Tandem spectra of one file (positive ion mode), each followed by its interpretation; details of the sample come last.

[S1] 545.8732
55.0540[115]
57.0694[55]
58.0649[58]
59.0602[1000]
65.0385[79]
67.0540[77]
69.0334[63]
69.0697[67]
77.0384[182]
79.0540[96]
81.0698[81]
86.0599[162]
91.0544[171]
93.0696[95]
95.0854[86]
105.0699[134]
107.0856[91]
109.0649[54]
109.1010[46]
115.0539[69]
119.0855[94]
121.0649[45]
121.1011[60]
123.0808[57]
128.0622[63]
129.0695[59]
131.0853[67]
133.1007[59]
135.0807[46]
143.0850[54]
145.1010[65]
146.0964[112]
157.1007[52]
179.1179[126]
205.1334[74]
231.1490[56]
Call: Small ions: 105.0699 C8H9+, 91.0544 C7H7+, 86.0599 C4H8NO+, 77.0384 C6H5+, 59.0602 C2H7N2+. Often a marker: 91.0544 (benzyl or tropylium); isomers are possible. RT = 668 s

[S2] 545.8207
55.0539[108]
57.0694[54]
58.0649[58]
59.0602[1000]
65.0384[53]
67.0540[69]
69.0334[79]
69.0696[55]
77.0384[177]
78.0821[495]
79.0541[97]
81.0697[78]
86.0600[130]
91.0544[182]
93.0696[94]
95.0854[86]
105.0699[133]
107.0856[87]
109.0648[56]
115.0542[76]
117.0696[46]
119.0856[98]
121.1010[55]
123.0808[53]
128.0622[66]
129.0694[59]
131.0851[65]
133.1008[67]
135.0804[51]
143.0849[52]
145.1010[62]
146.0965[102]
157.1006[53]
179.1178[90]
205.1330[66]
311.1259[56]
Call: Small ions: 105.0699 C8H9+, 91.0544 C7H7+, 86.0600 C4H8NO+, 77.0384 C6H5+, 59.0602 C2H7N2+. Often a marker: 91.0544 (benzyl or tropylium); isomers are possible. RT = 653 s

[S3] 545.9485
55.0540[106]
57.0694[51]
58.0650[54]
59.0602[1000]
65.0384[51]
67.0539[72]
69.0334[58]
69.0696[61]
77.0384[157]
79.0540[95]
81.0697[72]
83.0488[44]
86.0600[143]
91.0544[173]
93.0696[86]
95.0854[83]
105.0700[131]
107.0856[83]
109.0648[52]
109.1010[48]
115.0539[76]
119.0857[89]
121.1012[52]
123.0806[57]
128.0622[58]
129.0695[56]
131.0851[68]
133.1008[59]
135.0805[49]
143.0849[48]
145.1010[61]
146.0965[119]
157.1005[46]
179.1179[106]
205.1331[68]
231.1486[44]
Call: Small ions: 105.0700 C8H9+, 91.0544 C7H7+, 86.0600 C4H8NO+, 77.0384 C6H5+, 59.0602 C2H7N2+. Often a marker: 91.0544 (benzyl or tropylium); isomers are possible. RT = 660 s

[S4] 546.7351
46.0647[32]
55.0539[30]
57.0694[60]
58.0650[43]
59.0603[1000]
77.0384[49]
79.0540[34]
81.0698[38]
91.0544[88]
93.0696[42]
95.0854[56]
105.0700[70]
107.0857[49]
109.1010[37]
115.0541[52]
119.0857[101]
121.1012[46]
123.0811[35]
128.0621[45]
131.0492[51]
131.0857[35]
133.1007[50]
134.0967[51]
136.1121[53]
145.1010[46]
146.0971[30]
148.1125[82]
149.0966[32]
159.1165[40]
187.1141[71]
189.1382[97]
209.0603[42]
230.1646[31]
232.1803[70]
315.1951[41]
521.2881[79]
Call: Small ions: 148.1125 C10H14N+, 119.0857 C9H11+, 105.0700 C8H9+, 91.0544 C7H7+, 59.0603 C2H7N2+. RT = 678 s

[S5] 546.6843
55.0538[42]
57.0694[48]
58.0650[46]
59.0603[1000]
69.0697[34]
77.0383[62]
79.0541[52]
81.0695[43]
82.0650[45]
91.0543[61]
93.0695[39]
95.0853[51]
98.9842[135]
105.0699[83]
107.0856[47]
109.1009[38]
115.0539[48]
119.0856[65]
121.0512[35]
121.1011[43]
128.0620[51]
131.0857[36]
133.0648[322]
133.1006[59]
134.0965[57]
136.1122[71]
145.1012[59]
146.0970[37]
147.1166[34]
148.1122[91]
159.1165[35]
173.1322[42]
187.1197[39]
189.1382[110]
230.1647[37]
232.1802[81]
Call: Small ions: 148.1122 C10H14N+, 136.1122 C9H14N+, 119.0856 C9H11+, 105.0699 C8H9+, 59.0603 C2H7N2+. RT = 693 s

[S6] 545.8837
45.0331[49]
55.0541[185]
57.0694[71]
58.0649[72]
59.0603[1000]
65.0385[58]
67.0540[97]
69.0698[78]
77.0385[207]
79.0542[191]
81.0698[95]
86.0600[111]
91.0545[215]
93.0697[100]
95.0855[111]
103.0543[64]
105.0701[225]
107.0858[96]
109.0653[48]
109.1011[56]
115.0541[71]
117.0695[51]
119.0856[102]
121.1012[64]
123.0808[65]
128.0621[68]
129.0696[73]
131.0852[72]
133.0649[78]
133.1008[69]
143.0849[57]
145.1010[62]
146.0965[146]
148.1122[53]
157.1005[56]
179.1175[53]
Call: Small ions: 105.0701 C8H9+, 91.0545 C7H7+, 79.0542 C6H7+, 77.0385 C6H5+, 59.0603 C2H7N2+. Often a marker: 91.0545 (benzyl or tropylium); isomers are possible. RT = 697 s

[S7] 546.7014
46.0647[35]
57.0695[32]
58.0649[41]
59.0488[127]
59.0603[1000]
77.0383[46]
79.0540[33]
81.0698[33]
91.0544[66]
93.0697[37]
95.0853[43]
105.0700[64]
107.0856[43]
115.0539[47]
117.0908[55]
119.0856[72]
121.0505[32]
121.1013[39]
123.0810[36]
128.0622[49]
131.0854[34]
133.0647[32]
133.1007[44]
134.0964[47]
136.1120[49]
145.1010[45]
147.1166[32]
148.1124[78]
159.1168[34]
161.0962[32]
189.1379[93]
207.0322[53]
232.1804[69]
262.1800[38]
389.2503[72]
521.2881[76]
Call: Small ions: 148.1124 C10H14N+, 119.0856 C9H11+, 91.0544 C7H7+, 59.0603 C2H7N2+, 59.0488 C3H7O+. RT = 671 s

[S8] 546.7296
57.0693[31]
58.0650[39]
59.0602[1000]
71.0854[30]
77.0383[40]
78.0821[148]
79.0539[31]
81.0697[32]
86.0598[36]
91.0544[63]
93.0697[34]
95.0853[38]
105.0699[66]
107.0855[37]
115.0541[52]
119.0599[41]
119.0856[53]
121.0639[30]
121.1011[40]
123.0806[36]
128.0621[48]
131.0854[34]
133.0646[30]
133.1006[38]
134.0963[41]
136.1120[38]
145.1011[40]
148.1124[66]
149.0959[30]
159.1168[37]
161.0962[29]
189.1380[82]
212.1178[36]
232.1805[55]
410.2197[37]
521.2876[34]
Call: Small ions: 148.1124 C10H14N+, 119.0856 C9H11+, 105.0699 C8H9+, 91.0544 C7H7+, 59.0602 C2H7N2+. RT = 654 s

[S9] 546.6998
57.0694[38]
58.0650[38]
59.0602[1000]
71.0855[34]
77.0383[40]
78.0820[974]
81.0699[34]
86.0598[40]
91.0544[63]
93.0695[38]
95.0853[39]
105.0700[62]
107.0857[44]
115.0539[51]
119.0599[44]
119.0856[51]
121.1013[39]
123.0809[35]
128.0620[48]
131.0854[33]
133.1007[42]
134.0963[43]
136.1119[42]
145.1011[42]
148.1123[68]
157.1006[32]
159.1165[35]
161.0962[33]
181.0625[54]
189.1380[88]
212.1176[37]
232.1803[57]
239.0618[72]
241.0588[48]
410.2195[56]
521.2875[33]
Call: Small ions: 148.1123 C10H14N+, 115.0539 C9H7+, 105.0700 C8H9+, 91.0544 C7H7+, 59.0602 C2H7N2+. RT = 651 s

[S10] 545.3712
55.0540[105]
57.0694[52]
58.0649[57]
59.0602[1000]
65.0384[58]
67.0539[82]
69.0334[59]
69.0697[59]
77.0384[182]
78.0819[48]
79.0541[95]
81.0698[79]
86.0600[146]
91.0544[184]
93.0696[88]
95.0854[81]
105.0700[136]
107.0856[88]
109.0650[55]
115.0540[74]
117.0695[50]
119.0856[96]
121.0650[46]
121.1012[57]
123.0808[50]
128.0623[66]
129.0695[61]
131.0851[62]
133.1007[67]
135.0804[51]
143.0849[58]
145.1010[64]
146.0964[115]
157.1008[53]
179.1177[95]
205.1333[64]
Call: Small ions: 105.0700 C8H9+, 91.0544 C7H7+, 86.0600 C4H8NO+, 77.0384 C6H5+, 59.0602 C2H7N2+. Often a marker: 91.0544 (benzyl or tropylium); isomers are possible. RT = 655 s

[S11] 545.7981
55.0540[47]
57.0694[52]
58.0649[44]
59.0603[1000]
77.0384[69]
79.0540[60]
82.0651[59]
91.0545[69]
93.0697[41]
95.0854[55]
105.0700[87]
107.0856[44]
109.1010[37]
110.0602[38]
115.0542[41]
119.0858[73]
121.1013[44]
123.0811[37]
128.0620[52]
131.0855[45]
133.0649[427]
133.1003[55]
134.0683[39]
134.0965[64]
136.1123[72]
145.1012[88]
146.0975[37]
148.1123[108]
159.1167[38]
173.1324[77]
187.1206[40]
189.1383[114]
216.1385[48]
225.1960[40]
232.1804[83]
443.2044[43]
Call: Small ions: 173.1324 C13H17+, 148.1123 C10H14N+, 145.1012 C11H13+, 105.0700 C8H9+, 59.0603 C2H7N2+. RT = 695 s

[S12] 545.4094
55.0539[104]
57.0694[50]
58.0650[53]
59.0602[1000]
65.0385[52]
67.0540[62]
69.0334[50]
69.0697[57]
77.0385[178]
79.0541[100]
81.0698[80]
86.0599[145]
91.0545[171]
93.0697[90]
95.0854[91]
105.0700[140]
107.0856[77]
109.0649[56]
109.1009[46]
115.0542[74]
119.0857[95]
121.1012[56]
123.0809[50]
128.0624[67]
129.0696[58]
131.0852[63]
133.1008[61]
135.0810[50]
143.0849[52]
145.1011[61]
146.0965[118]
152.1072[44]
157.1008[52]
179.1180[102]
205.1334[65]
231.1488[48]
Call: Candidate ion formulas, none certain: C36H53N2O2+ (score 0.70, explains 100%). If right, neutral C36H52N2O2, [M+H]+. If C36H53N2O2+: fragments: 77.0385 C6H5+, 59.0602 C2H7N2+. RT = 657 s

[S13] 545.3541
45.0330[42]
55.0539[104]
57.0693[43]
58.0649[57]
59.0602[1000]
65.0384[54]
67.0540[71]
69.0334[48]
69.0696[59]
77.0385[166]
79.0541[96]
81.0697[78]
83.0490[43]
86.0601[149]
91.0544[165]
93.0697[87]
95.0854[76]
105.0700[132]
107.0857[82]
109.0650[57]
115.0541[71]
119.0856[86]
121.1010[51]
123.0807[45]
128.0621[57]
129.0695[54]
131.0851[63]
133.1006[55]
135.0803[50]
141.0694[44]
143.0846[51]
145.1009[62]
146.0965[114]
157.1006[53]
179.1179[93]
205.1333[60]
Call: Candidate ion formulas, none certain: C26H49N4O8+ (score 0.37, explains 96%). Small ions: 105.0700 C8H9+, 91.0544 C7H7+, 86.0601 C4H8NO+, 77.0385 C6H5+, 59.0602 C2H7N2+. Often a marker: 91.0544 (benzyl or tropylium); isomers are possible. RT = 656 s

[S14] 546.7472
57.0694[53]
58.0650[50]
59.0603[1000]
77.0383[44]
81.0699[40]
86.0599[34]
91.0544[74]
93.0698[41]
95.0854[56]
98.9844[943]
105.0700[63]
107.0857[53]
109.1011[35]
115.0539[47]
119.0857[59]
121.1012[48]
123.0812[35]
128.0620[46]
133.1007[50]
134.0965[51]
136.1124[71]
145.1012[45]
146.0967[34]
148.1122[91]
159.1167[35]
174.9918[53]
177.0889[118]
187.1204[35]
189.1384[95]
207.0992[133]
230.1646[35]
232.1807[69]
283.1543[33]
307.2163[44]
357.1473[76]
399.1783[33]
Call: Small ions: 148.1122 C10H14N+, 136.1124 C9H14N+, 105.0700 C8H9+, 91.0544 C7H7+, 59.0603 C2H7N2+. RT = 686 s

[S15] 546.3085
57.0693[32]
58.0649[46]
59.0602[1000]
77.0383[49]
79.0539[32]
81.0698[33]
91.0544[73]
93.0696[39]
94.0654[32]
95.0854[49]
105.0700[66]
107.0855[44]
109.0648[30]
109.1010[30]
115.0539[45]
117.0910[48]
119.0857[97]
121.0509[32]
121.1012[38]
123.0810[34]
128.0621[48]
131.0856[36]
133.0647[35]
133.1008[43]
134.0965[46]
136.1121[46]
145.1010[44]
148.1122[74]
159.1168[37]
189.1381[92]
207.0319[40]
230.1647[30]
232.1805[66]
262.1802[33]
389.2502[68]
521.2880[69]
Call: Small ions: 148.1122 C10H14N+, 119.0857 C9H11+, 105.0700 C8H9+, 91.0544 C7H7+, 59.0602 C2H7N2+. RT = 672 s

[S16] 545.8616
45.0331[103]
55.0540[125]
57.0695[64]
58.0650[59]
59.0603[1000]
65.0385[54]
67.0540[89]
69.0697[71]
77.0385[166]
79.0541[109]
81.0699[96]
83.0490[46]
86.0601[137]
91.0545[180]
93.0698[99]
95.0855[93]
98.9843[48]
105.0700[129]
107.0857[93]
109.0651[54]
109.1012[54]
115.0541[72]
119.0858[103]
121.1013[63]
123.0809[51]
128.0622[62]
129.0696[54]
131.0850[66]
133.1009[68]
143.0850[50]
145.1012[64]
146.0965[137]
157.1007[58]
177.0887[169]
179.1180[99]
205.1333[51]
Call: Small ions: 105.0700 C8H9+, 91.0545 C7H7+, 86.0601 C4H8NO+, 77.0385 C6H5+, 59.0603 C2H7N2+. Often a marker: 91.0545 (benzyl or tropylium); isomers are possible. RT = 684 s

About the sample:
Source given for the study: Water
Study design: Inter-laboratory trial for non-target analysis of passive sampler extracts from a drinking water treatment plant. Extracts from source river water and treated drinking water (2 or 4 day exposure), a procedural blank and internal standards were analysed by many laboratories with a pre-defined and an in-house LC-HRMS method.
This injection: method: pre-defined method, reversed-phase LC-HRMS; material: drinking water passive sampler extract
Tags: Network
